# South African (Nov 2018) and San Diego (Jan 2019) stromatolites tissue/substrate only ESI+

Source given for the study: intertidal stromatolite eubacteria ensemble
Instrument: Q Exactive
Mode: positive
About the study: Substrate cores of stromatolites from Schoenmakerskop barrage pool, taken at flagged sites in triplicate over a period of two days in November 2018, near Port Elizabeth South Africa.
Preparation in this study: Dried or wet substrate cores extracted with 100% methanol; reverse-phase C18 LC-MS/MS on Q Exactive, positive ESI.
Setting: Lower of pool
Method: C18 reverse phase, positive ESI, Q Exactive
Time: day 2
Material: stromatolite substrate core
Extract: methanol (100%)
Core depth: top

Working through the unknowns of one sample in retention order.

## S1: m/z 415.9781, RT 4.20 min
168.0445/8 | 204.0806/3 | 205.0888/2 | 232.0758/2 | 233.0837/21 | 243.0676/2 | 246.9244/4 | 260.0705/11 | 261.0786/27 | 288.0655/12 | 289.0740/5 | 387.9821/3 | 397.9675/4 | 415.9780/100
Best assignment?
Neutral losses: H2O to 397.9675, CO to 387.9821. Formula candidates: C18H11BrNO6+ (95% of fragment height).

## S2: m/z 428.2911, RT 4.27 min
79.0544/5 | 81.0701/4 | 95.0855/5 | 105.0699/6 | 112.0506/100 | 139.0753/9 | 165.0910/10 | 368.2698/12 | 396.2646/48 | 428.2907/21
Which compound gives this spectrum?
Likely formula C25H37N3O3 ([M+H]+, ion C25H38N3O3+).
Peaks: m/z 79.0544 C6H7+ | m/z 81.0701 C6H9+ | m/z 95.0855 C7H11+ | m/z 105.0699 C8H9+ | m/z 112.0506 C4H6N3O+ | m/z 139.0753 C8H11O2+ | m/z 165.0910 C10H13O2+ | m/z 368.2698 C23H34N3O+ | m/z 396.2646 C24H34N3O2+ | m/z 428.2907 C25H38N3O3+ (precursor)

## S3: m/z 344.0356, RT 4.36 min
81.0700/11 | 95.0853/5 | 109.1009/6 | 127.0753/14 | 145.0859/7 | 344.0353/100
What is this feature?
Composition C18H11NNaO3S+; not identified further. This ion alone may not settle the call.

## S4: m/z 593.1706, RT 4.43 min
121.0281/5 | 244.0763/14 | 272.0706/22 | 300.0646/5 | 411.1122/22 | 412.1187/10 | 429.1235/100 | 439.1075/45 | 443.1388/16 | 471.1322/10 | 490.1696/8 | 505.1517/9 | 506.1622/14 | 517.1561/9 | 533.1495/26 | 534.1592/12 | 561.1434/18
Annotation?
Neutral losses: CH4O to 561.1434, C2H4O2 to 533.1495.

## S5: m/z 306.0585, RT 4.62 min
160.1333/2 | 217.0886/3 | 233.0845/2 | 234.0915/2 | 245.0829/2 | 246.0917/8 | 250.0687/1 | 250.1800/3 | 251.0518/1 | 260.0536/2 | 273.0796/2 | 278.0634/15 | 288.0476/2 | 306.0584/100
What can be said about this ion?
Likely formula C18H11NO2S ([M+H]+, ion C18H12NO2S+).
Peaks: m/z 217.0886 C16H11N+• | m/z 233.0845 C16H11NO+• | m/z 234.0915 C16H12NO+ | m/z 245.0829 C17H11NO+• | m/z 246.0917 C17H12NO+ | m/z 250.0687 C16H12NS+ | m/z 251.0518 C16H11OS+ | m/z 260.0536 C17H10NS+ | m/z 273.0796 C18H11NO2+• | m/z 278.0634 C17H12NOS+ | m/z 288.0476 C18H10NOS+ | m/z 306.0584 C18H12NO2S+ (precursor)

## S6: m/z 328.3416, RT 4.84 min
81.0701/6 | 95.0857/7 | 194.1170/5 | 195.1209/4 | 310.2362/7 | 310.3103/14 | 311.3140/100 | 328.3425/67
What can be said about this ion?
Neutral losses: NH3 to 311.3140. By mass alone: 95.0857 C7H11+, 81.0701 C6H9+.

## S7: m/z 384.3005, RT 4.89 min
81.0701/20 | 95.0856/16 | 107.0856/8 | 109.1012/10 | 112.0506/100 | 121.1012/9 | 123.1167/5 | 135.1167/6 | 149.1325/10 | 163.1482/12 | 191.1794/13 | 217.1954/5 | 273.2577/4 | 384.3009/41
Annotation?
Likely formula C24H37N3O ([M+H]+, ion C24H38N3O+).
Peaks: m/z 81.0701 C6H9+ | m/z 95.0856 C7H11+ | m/z 107.0856 C8H11+ | m/z 109.1012 C8H13+ | m/z 112.0506 C4H6N3O+ | m/z 121.1012 C9H13+ | m/z 123.1167 C9H15+ | m/z 135.1167 C10H15+ | m/z 149.1325 C11H17+ | m/z 163.1482 C12H19+ | m/z 191.1794 C14H23+ | m/z 217.1954 C16H25+ | m/z 273.2577 C20H33+ | m/z 384.3009 C24H38N3O+ (precursor)

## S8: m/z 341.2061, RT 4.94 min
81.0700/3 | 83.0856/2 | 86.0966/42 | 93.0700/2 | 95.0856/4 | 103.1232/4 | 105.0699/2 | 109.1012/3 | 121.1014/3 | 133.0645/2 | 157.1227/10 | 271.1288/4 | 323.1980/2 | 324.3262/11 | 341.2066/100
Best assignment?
Formula candidates: C17H29N2O5+ (88% of fragment height). If right, neutral C17H28N2O5, [M+H]+. If C17H29N2O5+: fragment formulas: 323.1980 C17H27N2O4+, 271.1288 C12H19N2O5+, 157.1227 C9H17O2+, 133.0645 C9H9O+, 121.1014 C9H13+, 109.1012 C8H13+, 105.0699 C8H9+, 103.1232 C5H15N2+, 95.0856 C7H11+, 93.0700 C7H9+, 86.0966 C5H12N+, 83.0856 C6H11+, 81.0700 C6H9+.

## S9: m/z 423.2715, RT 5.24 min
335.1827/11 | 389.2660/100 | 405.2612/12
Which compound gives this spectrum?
Tentative composition C22H40NaO6+.

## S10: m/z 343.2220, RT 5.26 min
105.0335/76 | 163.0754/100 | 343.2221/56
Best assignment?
Formula candidates: C17H31N2O5+ (87% of fragment height).

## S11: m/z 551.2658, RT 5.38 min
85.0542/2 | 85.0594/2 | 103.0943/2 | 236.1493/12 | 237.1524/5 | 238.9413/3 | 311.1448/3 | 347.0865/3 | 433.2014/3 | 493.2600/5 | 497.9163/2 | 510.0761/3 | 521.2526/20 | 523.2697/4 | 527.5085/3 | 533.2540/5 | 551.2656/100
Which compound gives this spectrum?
Neutral losses: H2O to 533.2540, CO to 523.2697.

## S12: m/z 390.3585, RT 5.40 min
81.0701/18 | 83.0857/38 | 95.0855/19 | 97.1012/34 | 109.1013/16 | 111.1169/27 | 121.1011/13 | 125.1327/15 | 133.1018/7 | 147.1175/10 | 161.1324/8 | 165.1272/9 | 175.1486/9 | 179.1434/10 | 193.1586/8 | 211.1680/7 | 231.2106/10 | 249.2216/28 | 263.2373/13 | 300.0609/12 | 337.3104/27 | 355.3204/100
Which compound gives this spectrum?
Likely formula C22H44O4 ([M+NH4]+, ion C22H48NO4+).
Structure candidates for C22H44O4 [M+NH4]+, most likely first: 13,14-dihydroxy-docosanoic acid, CCCCCCCCC(O)C(O)CCCCCCCCCCCC(=O)O: 22% | 9,10-dihydroxydocosanoic acid, CCCCCCCCCCCCC(O)C(O)CCCCCCCC(=O)O: 15% | 11,12-dihydroxydocosanoic acid, CCCCCCCCCCC(O)C(O)CCCCCCCCCC(=O)O: 8% | 19,20-dihydroxydocosanoic acid, CCC(O)C(O)CCCCCCCCCCCCCCCCCC(=O)O: 4% | butyl 9,10-dihydroxyoctadecanoate, CCCCCCCCC(O)C(O)CCCCCCCC(=O)OCCCC: 3% | other: 48%
Peaks: m/z 81.0701 C6H9+ | m/z 83.0857 C6H11+ | m/z 95.0855 C7H11+ | m/z 97.1012 C7H13+ | m/z 109.1013 C8H13+ | m/z 111.1169 C8H15+ | m/z 121.1011 C9H13+ | m/z 125.1327 C9H17+ | m/z 133.1018 C10H13+ | m/z 147.1175 C11H15+ | m/z 161.1324 C12H17+ | m/z 165.1272 C11H17O+ | m/z 175.1486 C13H19+ | m/z 179.1434 C12H19O+ | m/z 193.1586 C13H21O+ | m/z 337.3104 C22H41O2+ | m/z 355.3204 C22H43O3+

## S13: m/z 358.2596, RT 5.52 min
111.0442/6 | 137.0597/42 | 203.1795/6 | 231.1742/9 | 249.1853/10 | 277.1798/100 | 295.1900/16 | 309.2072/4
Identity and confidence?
Tentatively COC(=O)CCCCCCCCCCC1(OC)OC(=O)C(C)=C1C or a related isomer (C19H32O5, [M+NH4]+).
Structure candidates for C19H32O5 [M+NH4]+, most likely first: COC(=O)CCCCCCCCCCC1(OC)OC(=O)C(C)=C1C: 36% | COC1(OC)CC(=O)C(CCCCCCCCCCO)=C(C)C1=O: 4% | other: 60%
Peaks: m/z 111.0442 C6H7O2+ | m/z 137.0597 C8H9O2+ | m/z 231.1742 C16H23O+ | m/z 249.1853 C16H25O2+ | m/z 277.1798 C17H25O3+ | m/z 295.1900 C17H27O4+ | m/z 309.2072 C18H29O4+

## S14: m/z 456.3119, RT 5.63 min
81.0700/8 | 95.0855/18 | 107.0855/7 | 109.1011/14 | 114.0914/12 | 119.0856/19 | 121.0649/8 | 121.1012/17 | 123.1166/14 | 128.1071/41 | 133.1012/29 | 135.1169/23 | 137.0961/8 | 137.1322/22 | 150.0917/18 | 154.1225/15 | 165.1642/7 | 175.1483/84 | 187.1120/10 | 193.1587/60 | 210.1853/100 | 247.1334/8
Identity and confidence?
Formula candidates: C28H42NO4+ (100% of fragment height). If right, neutral C28H41NO4, [M+H]+. If C28H42NO4+: fragments: 247.1334 C15H19O3+, 210.1853 C13H24NO+, 193.1587 C13H21O+, 187.1120 C13H15O+, 175.1483 C13H19+, 165.1642 C12H21+, 154.1225 C9H16NO+, 150.0917 C9H12NO+, 137.1322 C10H17+, 137.0961 C9H13O+, 135.1169 C10H15+, 133.1012 C10H13+, 128.1071 C7H14NO+, 123.1166 C9H15+, 121.1012 C9H13+, 121.0649 C8H9O+, 119.0856 C9H11+, 114.0914 C6H12NO+, 109.1011 C8H13+, 107.0855 C8H11+, 95.0855 C7H11+, 81.0700 C6H9+.

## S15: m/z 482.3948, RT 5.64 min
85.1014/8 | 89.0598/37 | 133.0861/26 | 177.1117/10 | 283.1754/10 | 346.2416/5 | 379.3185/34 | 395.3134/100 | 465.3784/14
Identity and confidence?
By mass alone: 133.0861 C6H13O3+, 89.0598 C4H9O2+, 85.1014 C6H13+. Commonly read as 133.0861 (polyethylene glycol unit), 89.0598 (polyethylene glycol unit), though other structures fit.
